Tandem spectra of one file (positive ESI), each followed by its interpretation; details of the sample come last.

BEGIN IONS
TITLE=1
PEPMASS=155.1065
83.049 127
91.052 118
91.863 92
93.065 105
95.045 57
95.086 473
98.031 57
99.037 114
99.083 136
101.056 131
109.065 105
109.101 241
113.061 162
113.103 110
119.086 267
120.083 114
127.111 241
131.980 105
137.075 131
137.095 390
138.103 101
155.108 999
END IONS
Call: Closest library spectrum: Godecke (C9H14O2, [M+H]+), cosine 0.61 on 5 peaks; too weak to name it. Ranked ion formulas (unconfirmed): C9H15O2+ (score 0.88, explains 58%). Under C9H15O2+: fragments: 137.095 C9H13O+, 127.111 C8H15O+, 119.086 C9H11+, 113.061 C6H9O2+, 109.101 C8H13+, 109.065 C7H9O+, 95.086 C7H11+, 91.052 C7H7+, 83.049 C5H7O+. Precursor loses H2O to 137.095, 2 H2O to 119.086, CH2O2 to 109.101, C2H4O2 to 95.086. RT = 3.6 min

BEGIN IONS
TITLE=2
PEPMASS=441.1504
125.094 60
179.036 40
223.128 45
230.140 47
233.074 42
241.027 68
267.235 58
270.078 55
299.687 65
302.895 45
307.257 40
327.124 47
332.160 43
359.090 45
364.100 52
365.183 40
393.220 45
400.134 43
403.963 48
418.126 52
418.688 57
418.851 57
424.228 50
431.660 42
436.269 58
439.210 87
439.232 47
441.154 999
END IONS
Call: Best ion formula, uncertain: C22H26NaO8+. Another ion of the same compound would help confirm this. RT = 3.6 min

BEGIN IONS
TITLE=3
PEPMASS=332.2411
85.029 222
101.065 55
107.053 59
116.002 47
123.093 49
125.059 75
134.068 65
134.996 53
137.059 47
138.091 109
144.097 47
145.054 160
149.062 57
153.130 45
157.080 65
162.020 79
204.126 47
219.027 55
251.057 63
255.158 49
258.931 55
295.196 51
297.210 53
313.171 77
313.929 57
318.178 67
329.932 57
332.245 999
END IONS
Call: Best ion formula, uncertain: C17H34NO5+. This scan alone may not settle the call. RT = 3.7 min

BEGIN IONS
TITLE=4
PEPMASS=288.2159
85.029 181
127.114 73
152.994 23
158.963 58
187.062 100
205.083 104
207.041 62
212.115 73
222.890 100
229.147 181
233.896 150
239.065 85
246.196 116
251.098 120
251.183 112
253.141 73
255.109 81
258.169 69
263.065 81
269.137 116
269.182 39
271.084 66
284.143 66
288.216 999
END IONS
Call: Best ion formula, uncertain: C15H30NO4+. RT = 3.7 min

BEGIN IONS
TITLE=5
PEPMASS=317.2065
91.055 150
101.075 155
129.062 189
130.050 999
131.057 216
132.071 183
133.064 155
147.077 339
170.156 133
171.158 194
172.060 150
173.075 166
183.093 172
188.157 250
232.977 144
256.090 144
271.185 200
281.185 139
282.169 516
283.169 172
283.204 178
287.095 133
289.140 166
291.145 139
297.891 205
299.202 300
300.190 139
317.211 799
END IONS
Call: Likely formula C15H28N2O5 ([M+H]+, ion C15H29N2O5+). Class: Carboxylic acids and derivatives. This scan alone may not settle the call. RT = 3.7 min.
Peak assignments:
  283.169: C14H23N2O4+ (loss of CH6O)
  282.169: C15H24NO4+ (loss of H2O + NH3)
  281.185: C15H25N2O3+ (loss of 2 H2O)
  172.060: C7H10NO4+
  170.156: C10H20NO+
  147.077: C5H11N2O3+
  133.064: C9H9O+
  130.050: C5H8NO3+
  91.055: C7H7+

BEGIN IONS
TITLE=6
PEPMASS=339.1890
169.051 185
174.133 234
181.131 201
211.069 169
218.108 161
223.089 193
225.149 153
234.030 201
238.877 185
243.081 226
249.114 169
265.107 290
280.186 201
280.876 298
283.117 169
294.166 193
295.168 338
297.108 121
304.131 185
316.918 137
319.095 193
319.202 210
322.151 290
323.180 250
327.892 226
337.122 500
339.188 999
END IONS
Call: Best ion formula, uncertain: C15H28N2NaO5+. Another ion of the same compound would help confirm this. RT = 3.7 min

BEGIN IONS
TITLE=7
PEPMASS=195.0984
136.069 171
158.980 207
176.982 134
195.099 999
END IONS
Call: Best ion formula, uncertain: C9H16NaO3+. This scan alone may not settle the call. RT = 3.7 min

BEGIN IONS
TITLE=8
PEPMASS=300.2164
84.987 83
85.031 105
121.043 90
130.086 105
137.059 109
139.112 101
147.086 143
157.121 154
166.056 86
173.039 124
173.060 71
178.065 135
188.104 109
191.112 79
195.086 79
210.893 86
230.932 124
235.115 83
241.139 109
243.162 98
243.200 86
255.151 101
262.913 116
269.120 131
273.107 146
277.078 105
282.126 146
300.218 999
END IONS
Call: Best ion formula, uncertain: C16H30NO4+. This scan alone may not settle the call. RT = 3.8 min

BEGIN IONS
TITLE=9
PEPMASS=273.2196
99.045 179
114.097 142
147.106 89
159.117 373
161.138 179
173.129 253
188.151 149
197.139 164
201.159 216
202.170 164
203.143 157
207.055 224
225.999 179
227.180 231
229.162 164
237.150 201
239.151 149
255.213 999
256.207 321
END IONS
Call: Composition C19H29O+; not identified further. This scan alone may not settle the call. RT = 3.8 min

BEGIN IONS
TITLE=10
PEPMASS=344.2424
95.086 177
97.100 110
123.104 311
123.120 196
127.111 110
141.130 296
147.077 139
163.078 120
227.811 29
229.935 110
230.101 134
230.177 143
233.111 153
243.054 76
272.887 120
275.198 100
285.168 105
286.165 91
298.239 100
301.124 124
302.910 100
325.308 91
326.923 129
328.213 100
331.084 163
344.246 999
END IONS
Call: Best ion formula, uncertain: C18H34NO5+. This scan alone may not settle the call. RT = 3.8 min

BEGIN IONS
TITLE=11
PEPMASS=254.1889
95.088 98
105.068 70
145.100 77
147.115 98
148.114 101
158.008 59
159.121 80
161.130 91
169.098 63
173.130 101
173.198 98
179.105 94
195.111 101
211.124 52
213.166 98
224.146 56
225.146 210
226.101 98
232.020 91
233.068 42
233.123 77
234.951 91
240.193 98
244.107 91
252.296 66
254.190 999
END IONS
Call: Best ion formula, uncertain: C18H24N+. This scan alone may not settle the call. RT = 3.8 min

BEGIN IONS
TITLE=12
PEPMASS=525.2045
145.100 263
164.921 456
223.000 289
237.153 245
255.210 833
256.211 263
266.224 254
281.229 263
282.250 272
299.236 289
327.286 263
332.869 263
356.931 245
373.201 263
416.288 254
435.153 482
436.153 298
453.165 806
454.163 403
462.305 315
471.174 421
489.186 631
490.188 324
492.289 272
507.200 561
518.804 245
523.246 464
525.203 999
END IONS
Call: Precursor loses 2 H2O to 489.186, 3 H2O to 471.174. RT = 3.8 min

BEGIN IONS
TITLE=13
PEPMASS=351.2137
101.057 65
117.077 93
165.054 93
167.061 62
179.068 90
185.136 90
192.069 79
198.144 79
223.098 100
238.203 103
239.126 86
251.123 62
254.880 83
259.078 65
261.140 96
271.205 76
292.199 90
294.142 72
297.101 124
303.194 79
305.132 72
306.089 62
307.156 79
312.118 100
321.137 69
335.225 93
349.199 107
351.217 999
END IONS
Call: Best ion formula, uncertain: C20H31O5+. This scan alone may not settle the call. RT = 3.8 min

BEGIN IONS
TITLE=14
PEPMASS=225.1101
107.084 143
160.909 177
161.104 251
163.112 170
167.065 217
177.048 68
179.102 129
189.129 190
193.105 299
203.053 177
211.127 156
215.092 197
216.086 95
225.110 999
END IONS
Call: Best ion formula, uncertain: C10H18NaO4+. Another ion of the same compound would help confirm this. RT = 3.9 min

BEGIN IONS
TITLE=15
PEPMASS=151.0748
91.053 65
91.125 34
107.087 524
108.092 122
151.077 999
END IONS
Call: Likely formula C9H10O2 ([M+H]+, ion C9H11O2+). RT = 3.9 min.
Peak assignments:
  151.077: precursor
  107.087: C8H11+ (loss of CO2)
  91.053: C7H7+ (loss of C2H4O2)
Possible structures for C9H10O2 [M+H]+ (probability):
  3,4-Dimethylbenzoic acid, Cc1ccc(C(=O)O)cc1C 0.13
  3,5-dimethylbenzoic acid, Cc1cc(C)cc(C(=O)O)c1 0.06
  Methyl p-toluate, COC(=O)c1ccc(C)cc1 0.03
  none of these 0.78

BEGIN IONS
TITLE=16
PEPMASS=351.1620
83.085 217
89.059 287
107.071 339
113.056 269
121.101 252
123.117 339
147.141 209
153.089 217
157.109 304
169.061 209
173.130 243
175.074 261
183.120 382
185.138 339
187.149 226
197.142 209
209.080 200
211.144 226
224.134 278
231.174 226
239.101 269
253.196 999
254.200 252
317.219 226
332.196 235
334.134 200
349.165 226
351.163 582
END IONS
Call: Best ion formula, uncertain: C19H27O4S+. This scan alone may not settle the call. RT = 4.0 min.
Peak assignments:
  351.163: precursor
  253.196: C19H25+ (loss of H2O4S)
  231.174: C16H23O+
  209.080: C11H13O4+
  187.149: C14H19+
  183.120: C11H19S+
  175.074: C11H11O2+
  123.117: C9H15+
  121.101: C9H13+
  107.071: C4H11O3+
  83.085: C6H11+

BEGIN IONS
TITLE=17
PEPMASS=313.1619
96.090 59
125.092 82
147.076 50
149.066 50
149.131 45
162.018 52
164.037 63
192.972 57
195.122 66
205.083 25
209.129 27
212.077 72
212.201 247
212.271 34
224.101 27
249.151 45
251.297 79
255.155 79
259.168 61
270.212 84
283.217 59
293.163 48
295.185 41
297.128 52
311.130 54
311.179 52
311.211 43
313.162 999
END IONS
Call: Composition C14H26NaO6+; not identified further. Another ion of the same compound would help confirm this. RT = 4.0 min

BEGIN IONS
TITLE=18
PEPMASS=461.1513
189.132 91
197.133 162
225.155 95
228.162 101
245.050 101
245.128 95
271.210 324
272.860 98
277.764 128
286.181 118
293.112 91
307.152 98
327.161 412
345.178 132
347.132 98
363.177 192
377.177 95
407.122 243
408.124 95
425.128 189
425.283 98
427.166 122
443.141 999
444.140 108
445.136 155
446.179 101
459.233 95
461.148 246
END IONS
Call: Precursor loses H2O to 443.141, 2 H2O to 425.128, 3 H2O to 407.122, H3PO4 to 363.177. RT = 4.0 min

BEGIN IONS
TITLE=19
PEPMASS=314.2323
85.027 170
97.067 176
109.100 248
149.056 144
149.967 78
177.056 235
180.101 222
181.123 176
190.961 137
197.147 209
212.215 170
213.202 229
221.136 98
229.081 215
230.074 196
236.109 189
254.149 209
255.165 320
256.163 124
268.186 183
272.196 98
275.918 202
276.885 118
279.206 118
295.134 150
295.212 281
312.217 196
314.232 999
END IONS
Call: Best ion formula, uncertain: C17H32NO4+. This scan alone may not settle the call. RT = 4.0 min

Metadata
Organism or sample type: Homo sapiens
MS platform: maXis
Run details: material: skin swab, armpit; time: Week 7; method: reverse phase C18, positive ESI, Maxis Impact II; clinical group: healthy
Dataset: Lululemon clothes study
Tags: clothes, beauty
